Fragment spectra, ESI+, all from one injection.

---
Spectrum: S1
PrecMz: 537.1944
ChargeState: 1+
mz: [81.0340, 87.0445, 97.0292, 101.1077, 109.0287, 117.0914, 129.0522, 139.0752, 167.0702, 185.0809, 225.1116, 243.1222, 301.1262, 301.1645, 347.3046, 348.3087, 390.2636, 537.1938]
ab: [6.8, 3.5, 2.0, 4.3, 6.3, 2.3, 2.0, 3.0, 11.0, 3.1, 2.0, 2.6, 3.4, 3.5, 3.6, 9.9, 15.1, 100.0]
label: ["C5H5O+", "C4H7O2+", "C5H5O2+", null, "C6H5O2+", "C6H13O2+", "C4H10NaO3+", "C8H11O2+", "C9H11O3+", "C9H13O4+", "C12H17O4+", "C12H19O5+", "C12H22NaO7+", "C15H25O6+", null, null, null, "C24H34NaO12+ (precursor)"]
Interpretation: C24H34NaO12+; most likely C24H34O12 as [M+Na]+. No structure assigned. This ion alone may not settle the call. It comes off at 289 s.

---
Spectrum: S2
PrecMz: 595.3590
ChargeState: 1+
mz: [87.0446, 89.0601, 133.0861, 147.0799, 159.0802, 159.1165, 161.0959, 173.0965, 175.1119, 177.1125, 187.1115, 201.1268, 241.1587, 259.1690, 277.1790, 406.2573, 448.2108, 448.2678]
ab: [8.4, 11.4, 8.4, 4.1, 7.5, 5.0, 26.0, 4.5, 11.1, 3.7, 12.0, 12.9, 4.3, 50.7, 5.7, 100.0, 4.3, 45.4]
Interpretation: Fragments with one fitting formula: 159.1165 C12H15+, 89.0601 C4H9O2+, 87.0446 C4H7O2+. Candidate ion formulas, none certain: C29H56O10P+ (97% of fragment height); C31H51N2O9+ (100% of fragment height). It comes off at 291 s.

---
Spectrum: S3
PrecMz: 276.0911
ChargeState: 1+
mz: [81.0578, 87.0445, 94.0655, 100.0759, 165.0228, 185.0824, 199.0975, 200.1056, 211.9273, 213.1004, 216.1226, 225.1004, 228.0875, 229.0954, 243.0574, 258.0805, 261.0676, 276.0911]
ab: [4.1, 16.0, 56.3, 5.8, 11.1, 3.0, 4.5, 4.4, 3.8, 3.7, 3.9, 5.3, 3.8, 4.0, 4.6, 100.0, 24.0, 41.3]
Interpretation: Precursor loses H2O to 258.0805. Fragments with one fitting formula: 94.0655 C6H8N+, 87.0445 C4H7O2+. Candidate ion formulas, none certain: C11H18NO5S+ (88% of fragment height). It comes off at 293 s.

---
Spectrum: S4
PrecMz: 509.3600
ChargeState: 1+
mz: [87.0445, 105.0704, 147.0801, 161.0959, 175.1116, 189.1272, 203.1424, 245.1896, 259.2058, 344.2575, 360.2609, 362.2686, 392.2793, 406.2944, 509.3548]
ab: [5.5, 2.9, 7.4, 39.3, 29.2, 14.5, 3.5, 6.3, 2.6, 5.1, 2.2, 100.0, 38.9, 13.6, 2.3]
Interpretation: Fragments with one fitting formula: 87.0445 C4H7O2+. Candidate ion formulas, none certain: C26H54O7P+ (95% of fragment height); C28H49N2O6+ (100% of fragment height). It comes off at 298 s.

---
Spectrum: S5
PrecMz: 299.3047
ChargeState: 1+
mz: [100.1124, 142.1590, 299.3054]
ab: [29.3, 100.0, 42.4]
label: ["C6H14N+", "C9H20N+", "C18H39N2O+ (precursor)"]
Interpretation: [M+H]+ of C18H38N2O; best candidate, uncertain: N,N-dibutyl-2-(dibutylamino)acetamide, CCCCN(CCCC)CC(=O)N(CCCC)CCCC. Class: Carboxylic acids and derivatives. It comes off at 312 s.
Ranked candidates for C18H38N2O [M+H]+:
- N,N-dibutyl-2-(dibutylamino)acetamide, CCCCN(CCCC)CC(=O)N(CCCC)CCCC, p=0.54
- none of these, p=0.46

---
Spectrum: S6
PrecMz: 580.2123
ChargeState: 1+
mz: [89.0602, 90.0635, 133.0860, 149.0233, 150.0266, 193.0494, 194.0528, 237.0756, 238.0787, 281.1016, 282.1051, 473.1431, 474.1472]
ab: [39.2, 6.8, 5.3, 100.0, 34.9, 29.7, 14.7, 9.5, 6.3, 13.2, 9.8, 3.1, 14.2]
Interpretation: C28H35O13+; most likely C28H34O13 as [M+H]+. No structure assigned. The selected precursor is its M+1 isotope peak. It comes off at 314 s.

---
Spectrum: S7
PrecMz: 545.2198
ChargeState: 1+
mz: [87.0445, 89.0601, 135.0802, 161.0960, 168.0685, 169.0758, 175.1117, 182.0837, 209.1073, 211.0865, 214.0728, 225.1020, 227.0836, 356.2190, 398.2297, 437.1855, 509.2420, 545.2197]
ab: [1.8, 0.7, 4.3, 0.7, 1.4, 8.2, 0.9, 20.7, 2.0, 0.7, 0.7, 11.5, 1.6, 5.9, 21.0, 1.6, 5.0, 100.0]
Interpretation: Precursor loses HCl to 509.2420. Fragments with one fitting formula: 87.0445 C4H7O2+. It comes off at 329 s.

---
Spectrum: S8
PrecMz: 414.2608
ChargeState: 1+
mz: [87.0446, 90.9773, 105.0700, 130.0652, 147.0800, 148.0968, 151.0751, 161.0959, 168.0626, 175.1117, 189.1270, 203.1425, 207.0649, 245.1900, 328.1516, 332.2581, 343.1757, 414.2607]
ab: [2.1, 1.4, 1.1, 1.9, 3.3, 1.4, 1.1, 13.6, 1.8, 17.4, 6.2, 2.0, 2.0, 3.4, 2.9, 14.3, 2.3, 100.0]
label: ["C4H7O2+", null, "C8H9+", "C9H8N+", "C10H11O+", "C6H14NO3+", "C9H11O2+", "C11H13O+", "C6H11NNaO3+", "C12H15O+", "C13H17O+", "C14H19O+", "C11H11O4+", "C17H25O+", "C17H23NNaO4+ (C6H14 lost)", null, "C18H26NNaO4+•", "C23H37NNaO4+ (precursor)"]
Interpretation: Ion formula probably C23H37NNaO4+. It comes off at 341 s.

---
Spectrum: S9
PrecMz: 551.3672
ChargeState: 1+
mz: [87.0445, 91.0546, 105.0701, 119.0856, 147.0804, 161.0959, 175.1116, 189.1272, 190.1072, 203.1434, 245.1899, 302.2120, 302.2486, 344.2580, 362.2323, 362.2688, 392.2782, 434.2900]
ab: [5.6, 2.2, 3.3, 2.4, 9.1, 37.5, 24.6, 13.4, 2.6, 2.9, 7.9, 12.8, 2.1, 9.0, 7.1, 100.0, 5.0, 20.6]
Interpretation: Fragments with one fitting formula: 87.0445 C4H7O2+. Candidate ion formulas, none certain: C30H51N2O7+ (100% of fragment height). It comes off at 348 s.

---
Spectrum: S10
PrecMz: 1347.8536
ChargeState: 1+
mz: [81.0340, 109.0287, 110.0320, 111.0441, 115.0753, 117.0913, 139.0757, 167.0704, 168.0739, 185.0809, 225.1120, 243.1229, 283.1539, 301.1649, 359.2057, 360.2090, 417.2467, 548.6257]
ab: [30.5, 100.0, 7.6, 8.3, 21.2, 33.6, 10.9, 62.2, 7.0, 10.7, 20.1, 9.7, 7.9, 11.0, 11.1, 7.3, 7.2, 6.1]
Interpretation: Fragments with one fitting formula: 81.0340 C5H5O+. It comes off at 349 s.

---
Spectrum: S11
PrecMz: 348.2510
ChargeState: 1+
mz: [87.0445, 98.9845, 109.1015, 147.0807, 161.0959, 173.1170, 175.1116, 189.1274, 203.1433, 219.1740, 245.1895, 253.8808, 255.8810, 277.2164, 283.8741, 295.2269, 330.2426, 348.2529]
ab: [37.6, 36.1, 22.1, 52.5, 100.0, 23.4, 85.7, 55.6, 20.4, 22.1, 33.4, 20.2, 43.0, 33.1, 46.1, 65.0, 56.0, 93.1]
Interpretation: Fragments with one fitting formula: 109.1015 C8H13+, 87.0445 C4H7O2+. Candidate ion formulas, none certain: C19H35NNaO3+ (78% of fragment height). It comes off at 349 s.

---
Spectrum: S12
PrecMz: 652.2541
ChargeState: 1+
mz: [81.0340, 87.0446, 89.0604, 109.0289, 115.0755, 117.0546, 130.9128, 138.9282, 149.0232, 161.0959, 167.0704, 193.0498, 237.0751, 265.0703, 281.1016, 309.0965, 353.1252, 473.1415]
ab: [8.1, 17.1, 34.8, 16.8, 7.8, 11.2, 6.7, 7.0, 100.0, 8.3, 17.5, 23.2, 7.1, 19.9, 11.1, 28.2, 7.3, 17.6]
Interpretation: Fragments with one fitting formula: 117.0546 C5H9O3+, 109.0289 C6H5O2+, 89.0604 C4H9O2+, 87.0446 C4H7O2+, 81.0340 C5H5O+. Candidate ion formulas, none certain: C38H38NO9+ (90% of fragment height). It comes off at 351 s.

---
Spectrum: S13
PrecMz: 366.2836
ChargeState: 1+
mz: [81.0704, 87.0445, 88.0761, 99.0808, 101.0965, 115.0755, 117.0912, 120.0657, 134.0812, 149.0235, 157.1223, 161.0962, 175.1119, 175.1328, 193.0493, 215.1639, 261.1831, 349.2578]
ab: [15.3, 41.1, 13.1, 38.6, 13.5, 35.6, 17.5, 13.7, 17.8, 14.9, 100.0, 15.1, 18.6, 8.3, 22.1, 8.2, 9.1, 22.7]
label: ["C6H9+", "C4H7O2+", null, "C6H11O+", "C6H13O+", "C6H11O2+", "C6H13O2+", null, null, null, "C9H17O2+", "C11H13O+", "C12H15O+", "C9H19O3+", null, null, null, "C18H37O6+ (NH3 lost)"]
Interpretation: C18H40NO6+; most likely C18H36O6 as [M+NH4]+. No structure assigned. It comes off at 351 s.
Ranked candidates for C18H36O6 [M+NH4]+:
- C=CCOCC(C)OCC(C)OCC(C)OCC(C)OCC(C)O, p=0.16
- CC1COC(C)COC(C)COC(C)COC(C)COC(C)CO1, p=0.11
- 1,5,9,13,17,21-hexaoxacyclotetracosane, C1COCCCOCCCOCCCOCCCOCCCOC1, p=0.07
- C=CCOC(C)COC(C)COC(C)COC(C)COC(C)CO, p=0.04
- none of these, p=0.62

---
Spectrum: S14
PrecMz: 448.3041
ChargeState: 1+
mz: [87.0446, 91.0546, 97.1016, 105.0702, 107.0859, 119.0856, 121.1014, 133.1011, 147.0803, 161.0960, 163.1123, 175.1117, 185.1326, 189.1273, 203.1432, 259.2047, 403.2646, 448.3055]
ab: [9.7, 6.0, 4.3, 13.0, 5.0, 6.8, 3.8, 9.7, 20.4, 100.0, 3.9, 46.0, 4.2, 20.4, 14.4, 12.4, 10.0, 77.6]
label: ["C4H7O2+", "C7H7+", "C7H13+", "C8H9+", "C8H11+", "C9H11+", null, "C10H13+", "C10H11O+", "C11H13O+", null, "C12H15O+", "C14H17+", "C13H17O+", "C14H19O+", "C18H27O+", null, "C26H42NO5+ (precursor)"]
Interpretation: Ion formula probably C26H42NO5+. It comes off at 356 s.

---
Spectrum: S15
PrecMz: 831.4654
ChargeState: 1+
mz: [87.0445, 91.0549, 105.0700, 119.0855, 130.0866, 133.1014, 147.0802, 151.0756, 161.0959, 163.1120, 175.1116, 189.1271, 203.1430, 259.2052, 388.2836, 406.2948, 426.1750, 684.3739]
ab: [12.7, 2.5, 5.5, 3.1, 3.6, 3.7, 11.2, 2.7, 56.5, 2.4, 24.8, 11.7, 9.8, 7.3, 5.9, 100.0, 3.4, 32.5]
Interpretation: Fragments with one fitting formula: 105.0700 C8H9+, 87.0445 C4H7O2+. It comes off at 371 s.

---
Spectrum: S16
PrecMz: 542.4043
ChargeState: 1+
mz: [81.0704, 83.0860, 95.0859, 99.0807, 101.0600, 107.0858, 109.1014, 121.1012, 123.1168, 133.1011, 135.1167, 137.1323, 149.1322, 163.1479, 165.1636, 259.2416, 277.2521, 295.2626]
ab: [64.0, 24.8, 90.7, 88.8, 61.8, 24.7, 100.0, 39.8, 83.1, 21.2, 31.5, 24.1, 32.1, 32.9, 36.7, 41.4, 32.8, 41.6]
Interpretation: Candidate ion formulas, none certain: C30H56NO7+ (100% of fragment height). If C30H56NO7+: fragments: 295.2626 C19H35O2+, 277.2521 C19H33O+, 259.2416 C19H31+, 165.1636 C12H21+, 163.1479 C12H19+, 149.1322 C11H17+, 137.1323 C10H17+, 135.1167 C10H15+, 133.1011 C10H13+, 123.1168 C9H15+, 121.1012 C9H13+, 109.1014 C8H13+, 107.0858 C8H11+, 101.0600 C5H9O2+, 99.0807 C6H11O+, 95.0859 C7H11+, 83.0860 C6H11+, 81.0704 C6H9+. It comes off at 373 s.

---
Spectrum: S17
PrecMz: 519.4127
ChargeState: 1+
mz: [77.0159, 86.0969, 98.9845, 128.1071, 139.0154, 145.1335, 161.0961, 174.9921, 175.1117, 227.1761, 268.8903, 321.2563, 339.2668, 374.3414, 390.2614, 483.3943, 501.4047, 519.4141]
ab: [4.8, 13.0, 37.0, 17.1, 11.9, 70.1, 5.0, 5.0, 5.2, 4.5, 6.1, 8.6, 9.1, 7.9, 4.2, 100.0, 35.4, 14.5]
label: [null, "C5H12N+", null, "C7H14NO+", null, "C7H17N2O+", "C11H13O+", null, "C12H15O+", "C12H23N2O2+", null, null, null, "C25H44NO+", null, "C31H51N2O2+ (2 H2O lost)", "C31H53N2O3+ (H2O lost)", "C31H55N2O4+ (precursor)"]
Interpretation: C31H55N2O4+; most likely C31H54N2O4 as [M+H]+. No structure assigned. Class: Steroids and steroid derivatives. It comes off at 374 s.
Ranked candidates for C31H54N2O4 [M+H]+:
- CC(=O)NCCCCCNC(=O)CCC(C)C1CCC2C3CCC4CC(O)CCC4(C)C3CC(O)C12C (in silico), p=0.20
- CC(=O)NCCCCCNC(=O)CCC(C)C1CCC2C3CC(O)C4CC(O)CCC4(C)C3CCC12C (in silico), p=0.04
- none of these, p=0.76

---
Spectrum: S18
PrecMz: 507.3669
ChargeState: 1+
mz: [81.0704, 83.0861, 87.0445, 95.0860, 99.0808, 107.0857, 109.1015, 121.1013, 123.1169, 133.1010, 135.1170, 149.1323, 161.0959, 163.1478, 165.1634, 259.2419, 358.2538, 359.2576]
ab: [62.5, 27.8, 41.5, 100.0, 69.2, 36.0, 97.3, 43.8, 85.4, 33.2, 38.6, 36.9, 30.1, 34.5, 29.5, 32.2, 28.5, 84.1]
label: ["C6H9+", "C6H11+", "C4H7O2+", "C7H11+", "C6H11O+", "C8H11+", "C8H13+", "C9H13+", "C9H15+", "C10H13+", "C10H15+", "C11H17+", "C11H13O+", "C12H19+", "C12H21+", "C19H31+", null, "C23H35O3+"]
Interpretation: Ion formula probably C30H51O6+. A better scan would help confirm this. It comes off at 376 s.

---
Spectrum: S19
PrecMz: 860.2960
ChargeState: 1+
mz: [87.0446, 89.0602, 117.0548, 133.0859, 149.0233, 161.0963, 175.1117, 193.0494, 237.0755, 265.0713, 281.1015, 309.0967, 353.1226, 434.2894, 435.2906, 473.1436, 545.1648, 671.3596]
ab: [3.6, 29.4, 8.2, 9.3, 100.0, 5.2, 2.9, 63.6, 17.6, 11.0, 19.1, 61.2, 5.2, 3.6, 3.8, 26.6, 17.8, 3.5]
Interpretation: Fragments with one fitting formula: 117.0548 C5H9O3+, 89.0602 C4H9O2+. It comes off at 376 s.

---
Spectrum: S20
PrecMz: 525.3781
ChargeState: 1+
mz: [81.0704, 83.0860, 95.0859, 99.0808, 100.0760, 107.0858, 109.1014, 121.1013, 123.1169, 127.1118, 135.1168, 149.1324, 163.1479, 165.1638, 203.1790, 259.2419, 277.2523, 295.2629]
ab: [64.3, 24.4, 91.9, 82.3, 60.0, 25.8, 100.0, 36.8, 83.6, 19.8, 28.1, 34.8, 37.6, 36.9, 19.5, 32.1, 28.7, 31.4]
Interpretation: Fragments with one fitting formula: 165.1638 C12H21+, 163.1479 C12H19+, 149.1324 C11H17+, 135.1168 C10H15+, 123.1169 C9H15+, 121.1013 C9H13+, 109.1014 C8H13+, 107.0858 C8H11+, 100.0760 C5H10NO+, 99.0808 C6H11O+, 95.0859 C7H11+, 83.0860 C6H11+, 81.0704 C6H9+. It comes off at 378 s.

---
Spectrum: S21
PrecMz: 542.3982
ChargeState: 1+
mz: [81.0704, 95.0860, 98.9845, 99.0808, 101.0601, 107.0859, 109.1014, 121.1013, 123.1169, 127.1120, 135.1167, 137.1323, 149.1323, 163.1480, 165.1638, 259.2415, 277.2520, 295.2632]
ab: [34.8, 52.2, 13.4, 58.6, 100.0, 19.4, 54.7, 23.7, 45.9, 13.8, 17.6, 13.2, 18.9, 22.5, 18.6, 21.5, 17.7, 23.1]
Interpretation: Fragments with one fitting formula: 165.1638 C12H21+, 163.1480 C12H19+, 149.1323 C11H17+, 137.1323 C10H17+, 135.1167 C10H15+, 123.1169 C9H15+, 121.1013 C9H13+, 109.1014 C8H13+, 107.0859 C8H11+, 101.0601 C5H9O2+, 99.0808 C6H11O+, 95.0860 C7H11+, 81.0704 C6H9+. Candidate ion formulas, none certain: C37H52NO2+ (96% of fragment height). It comes off at 378 s.

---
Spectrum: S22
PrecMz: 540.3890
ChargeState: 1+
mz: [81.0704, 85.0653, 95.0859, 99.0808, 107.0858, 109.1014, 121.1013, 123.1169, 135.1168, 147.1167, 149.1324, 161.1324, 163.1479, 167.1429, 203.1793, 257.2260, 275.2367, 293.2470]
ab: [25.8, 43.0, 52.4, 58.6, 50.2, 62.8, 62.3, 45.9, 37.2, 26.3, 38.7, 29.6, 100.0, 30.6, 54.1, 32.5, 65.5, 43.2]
label: ["C6H9+", "C5H9O+", "C7H11+", "C6H11O+", "C8H11+", "C8H13+", "C9H13+", "C9H15+", "C10H15+", "C11H15+", "C11H17+", "C12H17+", "C12H19+", "C11H19O+", "C15H23+", "C19H29+", "C19H31O+", "C19H33O2+"]
Interpretation: Ion formula probably C30H54NO7+. It comes off at 381 s.

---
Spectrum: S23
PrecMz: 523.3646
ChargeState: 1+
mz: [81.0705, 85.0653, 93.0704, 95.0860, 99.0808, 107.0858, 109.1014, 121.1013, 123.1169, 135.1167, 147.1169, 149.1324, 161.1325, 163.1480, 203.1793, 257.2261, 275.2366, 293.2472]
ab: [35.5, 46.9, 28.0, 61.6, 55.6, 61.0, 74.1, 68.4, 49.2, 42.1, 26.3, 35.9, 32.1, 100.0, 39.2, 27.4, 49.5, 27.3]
label: ["C6H9+", "C5H9O+", "C7H9+", "C7H11+", "C6H11O+", "C8H11+", "C8H13+", "C9H13+", "C9H15+", "C10H15+", "C11H15+", "C11H17+", "C12H17+", "C12H19+", "C15H23+", "C19H29+", "C19H31O+", "C19H33O2+"]
Interpretation: Ion formula probably C30H51O7+. This ion alone may not settle the call. It comes off at 382 s.

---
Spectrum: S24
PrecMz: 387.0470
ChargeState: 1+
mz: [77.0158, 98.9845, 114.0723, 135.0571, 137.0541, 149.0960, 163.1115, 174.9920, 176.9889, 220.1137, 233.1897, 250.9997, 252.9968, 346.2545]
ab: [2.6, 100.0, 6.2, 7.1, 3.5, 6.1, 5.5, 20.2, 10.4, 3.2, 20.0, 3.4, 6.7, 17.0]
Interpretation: Ion formula probably C12H25Cl3O5P+. The selected precursor is its M+2 isotope peak. It comes off at 385 s.

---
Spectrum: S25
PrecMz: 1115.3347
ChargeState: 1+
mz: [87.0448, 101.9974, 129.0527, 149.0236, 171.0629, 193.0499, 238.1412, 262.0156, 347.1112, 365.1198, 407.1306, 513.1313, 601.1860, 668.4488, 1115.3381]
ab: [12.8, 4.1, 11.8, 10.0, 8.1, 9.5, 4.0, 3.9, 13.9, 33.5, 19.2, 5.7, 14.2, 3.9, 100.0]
label: ["C4H7O2+", null, "C4H10NaO3+", "C8H5O3+", "C6H12NaO4+", "C10H9O4+", null, null, null, null, null, null, null, null, "C54H60NaO24+ (precursor)"]
Interpretation: C54H60NaO24+; most likely C54H60O24 as [M+Na]+. No structure assigned. It comes off at 390 s.
Ranked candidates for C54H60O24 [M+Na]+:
- CC(=O)OCCOCCOC(=O)c1ccccc1C(=O)OCCOCCOC(=O)c1ccccc1C(=O)OCCOCCOC(=O)c1ccccc1C(=O)OCCOCCOC(=O)c1ccccc1C(=O)OCCOCCO (in silico), p=0.16
- none of these, p=0.84

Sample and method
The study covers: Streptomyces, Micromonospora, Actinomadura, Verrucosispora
Mass spectrometer: Q Exactive
Strain: PTE-015
Method: Q Exactive, C18, positive mode
Medium: medium A1
Material: bacterial culture crude extract
Extract: ethyl acetate
Time: 7 days
Title: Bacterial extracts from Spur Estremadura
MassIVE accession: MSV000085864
